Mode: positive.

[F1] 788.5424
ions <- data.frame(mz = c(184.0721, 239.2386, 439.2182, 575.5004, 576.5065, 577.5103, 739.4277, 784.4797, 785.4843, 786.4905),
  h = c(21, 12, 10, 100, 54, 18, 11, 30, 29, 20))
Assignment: Composition C42H79NO10P+; not identified further. This scan alone may not settle the call. Eluted at 12.1 min.

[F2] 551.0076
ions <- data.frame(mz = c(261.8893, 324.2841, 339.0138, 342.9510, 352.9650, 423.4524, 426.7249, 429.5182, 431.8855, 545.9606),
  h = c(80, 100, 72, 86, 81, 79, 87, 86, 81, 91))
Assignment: Reads as inorganic or metal-containing ion. Confidence 0.65. Eluted at 12.2 min.

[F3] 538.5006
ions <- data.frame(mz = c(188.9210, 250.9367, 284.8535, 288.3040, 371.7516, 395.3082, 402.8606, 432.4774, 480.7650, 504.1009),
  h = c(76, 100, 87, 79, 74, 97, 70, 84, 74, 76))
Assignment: Reads as inorganic or metal-containing ion. Confidence 0.65. Eluted at 12.3 min.

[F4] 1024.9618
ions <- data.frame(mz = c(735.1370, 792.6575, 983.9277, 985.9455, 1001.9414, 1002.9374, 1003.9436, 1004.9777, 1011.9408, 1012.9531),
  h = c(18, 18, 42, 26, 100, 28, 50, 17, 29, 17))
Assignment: Tentative composition C67H126NO5+. Much of the strong signal is not assigned to this ion. Eluted at 12.4 min.

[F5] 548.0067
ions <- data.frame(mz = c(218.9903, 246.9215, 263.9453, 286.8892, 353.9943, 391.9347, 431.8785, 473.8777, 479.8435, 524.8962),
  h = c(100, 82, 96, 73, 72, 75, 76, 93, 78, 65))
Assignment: Reads as inorganic or metal-containing ion. Confidence 0.65. Eluted at 12.6 min.

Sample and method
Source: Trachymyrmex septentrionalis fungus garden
Acquired on: maXis
Run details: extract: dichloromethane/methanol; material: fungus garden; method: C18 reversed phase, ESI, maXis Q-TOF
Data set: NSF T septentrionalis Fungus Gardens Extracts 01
